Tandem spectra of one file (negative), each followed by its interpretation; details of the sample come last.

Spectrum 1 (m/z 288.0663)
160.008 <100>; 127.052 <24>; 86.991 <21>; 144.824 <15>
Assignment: Ion formula probably C10H14N3O5S-. Class: Carboxylic acids and derivatives. This scan alone may not settle the call. (p = 0.87). Eluted at 676 s. Energy setting: 77.
Assigned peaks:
160.008 = C5H6NO3S- loss of C5H8N2O2
127.052 = C5H7N2O2- loss of C5H7NO3S
86.991 = C3H3OS-

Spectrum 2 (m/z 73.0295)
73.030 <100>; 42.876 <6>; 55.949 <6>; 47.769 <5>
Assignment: Composition C3H5O2-; not identified further. This scan alone may not settle the call. Eluted at 679 s. Energy setting: 77.

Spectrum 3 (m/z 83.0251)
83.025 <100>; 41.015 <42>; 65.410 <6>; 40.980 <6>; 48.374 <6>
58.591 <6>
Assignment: Composition C3H3N2O-; not identified further. This scan alone may not settle the call. (p = 0.98). Eluted at 677 s. Energy setting: 77.

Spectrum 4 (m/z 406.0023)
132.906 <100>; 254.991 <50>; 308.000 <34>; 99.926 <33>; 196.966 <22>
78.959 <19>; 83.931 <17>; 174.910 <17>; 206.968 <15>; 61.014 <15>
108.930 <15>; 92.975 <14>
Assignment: Reads as inorganic or metal-containing ion. (p = 0.80). Eluted at 677 s. Energy setting: 77.

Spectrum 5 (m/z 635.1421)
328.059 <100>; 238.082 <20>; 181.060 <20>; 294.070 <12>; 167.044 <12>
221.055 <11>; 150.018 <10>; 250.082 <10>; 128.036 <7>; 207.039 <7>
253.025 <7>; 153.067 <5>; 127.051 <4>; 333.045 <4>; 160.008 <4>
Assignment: Unassigned. Eluted at 676 s. Energy setting: 77.

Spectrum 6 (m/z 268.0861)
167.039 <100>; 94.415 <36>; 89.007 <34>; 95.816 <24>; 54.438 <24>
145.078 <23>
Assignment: C9H18NO6S-; most likely C9H19NO6S as [M-H]-. No structure assigned. This scan alone may not settle the call. (p = 0.81). Eluted at 676 s. Energy setting: 77.
Structure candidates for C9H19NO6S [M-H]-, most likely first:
NC(CCSCC(O)C(O)C(O)CO)C(=O)O (in silico), p=0.19
none of these, p=0.81
Assigned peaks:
167.039 = C5H11O4S- loss of C4H7NO2
89.007 = C3H5OS- loss of C6H13NO5

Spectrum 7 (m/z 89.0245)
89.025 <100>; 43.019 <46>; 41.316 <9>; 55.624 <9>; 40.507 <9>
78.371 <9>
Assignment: Composition C3H5O3-; not identified further. This scan alone may not settle the call. (p = 0.98). Eluted at 681 s. Energy setting: 77.
Assigned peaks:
89.025 = precursor
43.019 = C2H3O- loss of CH2O2

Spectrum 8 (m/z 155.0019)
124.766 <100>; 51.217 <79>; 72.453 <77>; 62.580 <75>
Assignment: Ion formula probably C3H7O5S-. This scan alone may not settle the call. Much of the strong signal is not assigned to this ion. Eluted at 678 s. Energy setting: 77.

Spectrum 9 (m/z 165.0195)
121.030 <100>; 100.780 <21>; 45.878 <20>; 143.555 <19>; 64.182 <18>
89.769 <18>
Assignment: C8H5O4-; most likely C8H6O4 as [M-H]-. No structure assigned. This scan alone may not settle the call. (p = 0.86). Eluted at 675 s. Energy setting: 77.
Assigned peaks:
121.030 = C7H5O2- loss of CO2

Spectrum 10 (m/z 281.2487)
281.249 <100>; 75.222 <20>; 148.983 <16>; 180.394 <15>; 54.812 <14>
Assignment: Ion formula probably C18H33O2-. This scan alone may not settle the call. Eluted at 675 s. Energy setting: 77.

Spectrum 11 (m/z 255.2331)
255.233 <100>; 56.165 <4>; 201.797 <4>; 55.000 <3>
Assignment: Ion formula probably C16H31O2-. This scan alone may not settle the call. Eluted at 676 s. Energy setting: 77.

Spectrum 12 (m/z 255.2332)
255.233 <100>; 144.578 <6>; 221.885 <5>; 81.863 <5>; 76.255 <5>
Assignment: Ion formula probably C16H31O2-. This scan alone may not settle the call. Eluted at 680 s. Energy setting: 77.

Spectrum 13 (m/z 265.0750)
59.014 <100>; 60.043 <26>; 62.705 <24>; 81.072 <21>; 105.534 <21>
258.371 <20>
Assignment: Composition C10H17O6S-; not identified further. This scan alone may not settle the call. Eluted at 681 s. Energy setting: 77.

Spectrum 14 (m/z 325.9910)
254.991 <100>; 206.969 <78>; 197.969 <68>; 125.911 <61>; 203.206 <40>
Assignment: Reads as inorganic or metal-containing ion. (p = 0.65). Eluted at 676 s. Energy setting: 77.

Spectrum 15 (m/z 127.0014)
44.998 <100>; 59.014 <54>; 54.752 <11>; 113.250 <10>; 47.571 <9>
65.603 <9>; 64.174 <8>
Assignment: Probably not a sample metabolite as such: salt cluster ion, C3H4O4Na-. (p = 0.97). Eluted at 679 s. Energy setting: 77.

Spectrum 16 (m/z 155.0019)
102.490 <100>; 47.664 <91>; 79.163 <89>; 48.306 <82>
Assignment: Ion formula probably C3H7O5S-. This scan alone may not settle the call. Much of the strong signal is not assigned to this ion. Eluted at 675 s. Energy setting: 77.

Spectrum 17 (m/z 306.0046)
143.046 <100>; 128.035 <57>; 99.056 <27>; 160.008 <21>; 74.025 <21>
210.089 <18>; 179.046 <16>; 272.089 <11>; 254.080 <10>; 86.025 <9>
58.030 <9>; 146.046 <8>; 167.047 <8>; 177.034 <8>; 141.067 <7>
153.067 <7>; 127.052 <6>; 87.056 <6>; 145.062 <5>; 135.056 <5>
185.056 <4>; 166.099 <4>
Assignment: Ranked ion formulas (unconfirmed): C8H10N3O6P2- (score 0.20, explains 82%). The spectrum may be mixed. Eluted at 676 s. Energy setting: 77.

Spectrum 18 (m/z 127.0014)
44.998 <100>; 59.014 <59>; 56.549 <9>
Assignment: Probably not a sample metabolite as such: salt cluster ion, C3H4O4Na-. (p = 0.97). Eluted at 674 s. Energy setting: 77.

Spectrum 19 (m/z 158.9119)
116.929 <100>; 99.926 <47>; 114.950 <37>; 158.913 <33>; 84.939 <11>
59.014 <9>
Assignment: Reads as inorganic or metal-containing ion. (p = 0.80) The spectrum may be mixed. Eluted at 681 s. Energy setting: 77.

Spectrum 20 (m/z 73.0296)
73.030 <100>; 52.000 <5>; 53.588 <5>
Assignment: Ion formula probably C3H5O2-. This scan alone may not settle the call. Eluted at 676 s. Energy setting: 77.

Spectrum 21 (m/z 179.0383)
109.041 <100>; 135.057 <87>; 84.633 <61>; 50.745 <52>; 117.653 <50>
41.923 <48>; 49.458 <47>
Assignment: Ion formula probably C6H11O4S-. This ion alone may not settle the call. Much of the strong signal is not assigned to this ion. Eluted at 675 s. Energy setting: 77.

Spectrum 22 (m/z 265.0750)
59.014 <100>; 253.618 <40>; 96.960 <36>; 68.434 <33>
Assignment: Ion formula probably C10H17O6S-. This scan alone may not settle the call. (p = 0.82). Eluted at 677 s. Energy setting: 77.
Assigned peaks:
96.960 = HO4S- loss of C10H16O2
59.014 = C2H3O2-

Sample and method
Source: Escherichia coli
Instrument: Thermo Orbitrap Exploris 240
Preparation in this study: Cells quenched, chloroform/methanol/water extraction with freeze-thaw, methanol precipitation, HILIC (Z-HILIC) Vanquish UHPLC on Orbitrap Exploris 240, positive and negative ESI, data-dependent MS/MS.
Material: bacterial cell pellet
Treatment: untreated growth control
Strain: clinical isolate
Time: 4 h
Data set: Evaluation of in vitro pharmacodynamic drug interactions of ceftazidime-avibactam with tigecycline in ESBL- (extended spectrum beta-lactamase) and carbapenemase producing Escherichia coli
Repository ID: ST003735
